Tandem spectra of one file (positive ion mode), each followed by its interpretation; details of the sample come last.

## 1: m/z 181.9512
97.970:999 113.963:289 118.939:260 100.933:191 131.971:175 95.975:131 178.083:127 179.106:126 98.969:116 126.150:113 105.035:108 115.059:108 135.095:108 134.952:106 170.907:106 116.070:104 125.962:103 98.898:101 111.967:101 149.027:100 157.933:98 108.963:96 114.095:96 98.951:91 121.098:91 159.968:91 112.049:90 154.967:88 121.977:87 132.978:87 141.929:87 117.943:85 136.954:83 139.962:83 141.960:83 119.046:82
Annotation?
Not annotated. It comes off at 2.3 min.

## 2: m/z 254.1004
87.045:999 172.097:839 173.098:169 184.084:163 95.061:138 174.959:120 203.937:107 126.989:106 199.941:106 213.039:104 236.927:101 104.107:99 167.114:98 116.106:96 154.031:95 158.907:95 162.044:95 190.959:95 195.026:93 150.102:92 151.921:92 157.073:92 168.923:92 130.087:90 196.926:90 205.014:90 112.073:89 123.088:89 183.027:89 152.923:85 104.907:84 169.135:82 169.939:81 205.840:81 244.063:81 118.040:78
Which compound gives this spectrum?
Ion formula probably C10H17NNaO5+. (p = 0.57). It comes off at 3.1 min.
Possible structures for C10H17NO5 [M+Na]+ (probability): 2-[acetyl(2-acetyloxyethyl)amino]ethyl acetate, CC(=O)OCCN(CCOC(C)=O)C(C)=O (45%); not listed (55%)

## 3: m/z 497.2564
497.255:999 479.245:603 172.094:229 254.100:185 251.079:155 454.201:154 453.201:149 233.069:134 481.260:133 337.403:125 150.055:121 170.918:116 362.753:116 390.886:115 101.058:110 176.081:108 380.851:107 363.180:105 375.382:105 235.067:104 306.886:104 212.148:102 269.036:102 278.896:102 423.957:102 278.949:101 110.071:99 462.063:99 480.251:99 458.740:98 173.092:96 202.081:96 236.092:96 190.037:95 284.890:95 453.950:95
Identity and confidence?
Losses from the precursor: H2O to 479.245. Ion formula probably C23H37N4O8+. Another ion of the same compound would help confirm this. (p = 0.61). It comes off at 3.1 min.

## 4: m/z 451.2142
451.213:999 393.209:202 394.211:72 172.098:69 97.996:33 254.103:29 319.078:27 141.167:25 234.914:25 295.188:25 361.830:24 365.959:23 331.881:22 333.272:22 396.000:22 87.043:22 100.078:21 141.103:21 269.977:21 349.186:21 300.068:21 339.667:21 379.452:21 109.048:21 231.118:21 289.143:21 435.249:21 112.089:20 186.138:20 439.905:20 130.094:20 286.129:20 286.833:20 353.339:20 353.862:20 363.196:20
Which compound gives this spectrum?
Fragments with one fitting formula: 100.078 C5H10NO+, 87.043 C4H7O2+. It comes off at 3.1 min.

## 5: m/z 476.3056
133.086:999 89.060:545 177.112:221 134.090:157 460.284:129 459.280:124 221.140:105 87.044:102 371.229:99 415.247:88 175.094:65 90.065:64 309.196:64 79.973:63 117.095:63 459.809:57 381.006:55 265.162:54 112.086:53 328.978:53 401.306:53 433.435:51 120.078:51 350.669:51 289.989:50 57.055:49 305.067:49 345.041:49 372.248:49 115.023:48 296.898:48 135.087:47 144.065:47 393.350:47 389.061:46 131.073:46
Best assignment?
Losses from the precursor: NH3 to 459.280. [M+NH4]+ of C20H42O11, probably decaethylene glycol, OCCOCCOCCOCCOCCOCCOCCOCCOCCOCCO. Class: Organooxygen compounds. (p = 0.85). It comes off at 3.2 min.
Possible structures for C20H42O11 [M+NH4]+ (probability): decaethylene glycol, OCCOCCOCCOCCOCCOCCOCCOCCOCCOCCO (85%); not listed (15%)

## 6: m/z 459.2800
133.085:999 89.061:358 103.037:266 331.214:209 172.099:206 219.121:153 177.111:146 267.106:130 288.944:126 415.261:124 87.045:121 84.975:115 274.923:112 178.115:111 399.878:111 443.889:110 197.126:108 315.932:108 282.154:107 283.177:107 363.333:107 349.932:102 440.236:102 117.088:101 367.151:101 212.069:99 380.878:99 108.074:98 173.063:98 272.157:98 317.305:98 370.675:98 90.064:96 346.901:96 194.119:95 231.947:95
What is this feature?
[M+H]+ of C20H42O11, probably decaethylene glycol, OCCOCCOCCOCCOCCOCCOCCOCCOCCOCCO. It comes off at 3.2 min.

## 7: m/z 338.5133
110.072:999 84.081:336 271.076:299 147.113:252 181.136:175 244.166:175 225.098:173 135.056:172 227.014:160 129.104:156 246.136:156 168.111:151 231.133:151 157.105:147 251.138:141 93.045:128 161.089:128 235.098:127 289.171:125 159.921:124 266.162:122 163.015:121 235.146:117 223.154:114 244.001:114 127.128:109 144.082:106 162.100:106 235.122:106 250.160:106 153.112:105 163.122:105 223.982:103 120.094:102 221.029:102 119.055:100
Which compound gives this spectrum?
Fragments with one fitting formula: 129.104 C6H13N2O+, 84.081 C5H10N+. Possible markers: 84.081 (lysine or pipecolate immonium). It comes off at 3.6 min.

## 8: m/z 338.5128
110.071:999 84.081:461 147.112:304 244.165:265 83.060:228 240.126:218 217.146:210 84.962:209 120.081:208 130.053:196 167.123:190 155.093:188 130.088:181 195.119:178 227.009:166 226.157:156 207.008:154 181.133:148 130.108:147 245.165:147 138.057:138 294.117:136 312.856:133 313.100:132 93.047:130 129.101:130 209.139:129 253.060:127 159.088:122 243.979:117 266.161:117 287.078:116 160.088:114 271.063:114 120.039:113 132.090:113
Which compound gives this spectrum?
Fragments with one fitting formula: 84.081 C5H10N+. Possible markers: 84.081 (lysine or pipecolate immonium). It comes off at 4.1 min.

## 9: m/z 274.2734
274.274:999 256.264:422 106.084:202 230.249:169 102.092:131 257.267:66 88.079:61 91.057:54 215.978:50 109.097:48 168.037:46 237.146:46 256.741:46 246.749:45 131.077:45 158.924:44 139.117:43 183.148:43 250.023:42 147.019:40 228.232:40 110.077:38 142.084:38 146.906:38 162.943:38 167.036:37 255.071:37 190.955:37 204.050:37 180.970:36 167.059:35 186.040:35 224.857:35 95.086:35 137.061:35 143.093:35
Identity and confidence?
Losses from the precursor: H2O to 256.264. Ion formula probably C16H36NO2+. It comes off at 5.3 min.

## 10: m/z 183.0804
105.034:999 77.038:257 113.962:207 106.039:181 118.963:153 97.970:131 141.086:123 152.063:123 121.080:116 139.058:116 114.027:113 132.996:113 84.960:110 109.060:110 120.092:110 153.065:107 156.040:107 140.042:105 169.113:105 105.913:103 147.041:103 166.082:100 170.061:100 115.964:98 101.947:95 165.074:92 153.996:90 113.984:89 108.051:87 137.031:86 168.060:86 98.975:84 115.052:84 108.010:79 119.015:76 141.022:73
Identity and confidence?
Losses from the precursor: C6H6 to 105.034. Ion formula probably C13H11O+. Much of the strong signal is not assigned to this ion. It comes off at 5.8 min.

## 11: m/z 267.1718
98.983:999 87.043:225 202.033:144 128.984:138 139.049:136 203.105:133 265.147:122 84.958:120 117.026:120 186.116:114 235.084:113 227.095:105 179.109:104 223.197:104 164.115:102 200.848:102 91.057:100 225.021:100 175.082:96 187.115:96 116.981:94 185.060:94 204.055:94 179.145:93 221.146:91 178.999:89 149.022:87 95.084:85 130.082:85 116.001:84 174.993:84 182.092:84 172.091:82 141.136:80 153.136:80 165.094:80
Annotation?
Ion formula probably C12H28O4P+. Much of the strong signal is not assigned to this ion. It comes off at 6.6 min.

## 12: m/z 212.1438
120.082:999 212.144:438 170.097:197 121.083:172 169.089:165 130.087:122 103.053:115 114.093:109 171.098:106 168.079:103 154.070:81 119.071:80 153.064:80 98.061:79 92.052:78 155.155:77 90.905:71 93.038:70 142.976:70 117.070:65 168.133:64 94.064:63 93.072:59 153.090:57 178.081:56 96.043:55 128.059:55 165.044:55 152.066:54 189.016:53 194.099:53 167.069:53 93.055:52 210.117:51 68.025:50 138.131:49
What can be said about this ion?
Losses from the precursor: C3H6 to 170.097. Likely formula C15H17N ([M+H]+, ion C15H18N+). (p = 0.81). It comes off at 7.2 min.
Possible structures for C15H17N [M+H]+ (probability): N-phenyl-4-propan-2-ylaniline, CC(C)c1ccc(Nc2ccccc2)cc1 (19%); not listed (81%)

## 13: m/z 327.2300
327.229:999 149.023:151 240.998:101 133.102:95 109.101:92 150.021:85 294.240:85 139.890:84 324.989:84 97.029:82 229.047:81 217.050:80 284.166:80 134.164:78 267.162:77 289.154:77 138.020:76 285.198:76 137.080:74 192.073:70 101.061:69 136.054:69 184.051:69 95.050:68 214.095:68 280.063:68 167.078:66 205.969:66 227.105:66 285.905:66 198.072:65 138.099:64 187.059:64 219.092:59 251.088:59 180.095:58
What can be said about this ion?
Ion formula probably C22H31O2+. This scan alone may not settle the call. It comes off at 7.3 min.

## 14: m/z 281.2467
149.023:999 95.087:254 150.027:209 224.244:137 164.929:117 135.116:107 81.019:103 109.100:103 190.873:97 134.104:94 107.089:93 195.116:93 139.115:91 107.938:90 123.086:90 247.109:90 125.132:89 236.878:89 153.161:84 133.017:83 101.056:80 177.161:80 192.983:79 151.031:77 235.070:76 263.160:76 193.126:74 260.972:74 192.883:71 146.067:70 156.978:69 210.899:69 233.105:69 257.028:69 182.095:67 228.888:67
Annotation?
Ion formula probably C18H33O2+. This scan alone may not settle the call. Much of the strong signal is not assigned to this ion. It comes off at 7.5 min.

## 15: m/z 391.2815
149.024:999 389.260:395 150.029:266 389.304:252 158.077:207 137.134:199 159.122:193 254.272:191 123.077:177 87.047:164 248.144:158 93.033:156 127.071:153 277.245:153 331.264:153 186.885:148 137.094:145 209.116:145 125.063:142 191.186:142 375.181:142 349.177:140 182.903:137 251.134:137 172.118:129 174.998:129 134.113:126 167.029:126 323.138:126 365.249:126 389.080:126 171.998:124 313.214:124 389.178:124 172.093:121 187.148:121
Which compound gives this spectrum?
Composition C24H39O4+; not identified further. This scan alone may not settle the call. Much of the strong signal is not assigned to this ion. It comes off at 8.8 min.

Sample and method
MS platform: maXis
This injection: run type: blank
Title: Cave Bacteria Metabolic Profiling
Accession: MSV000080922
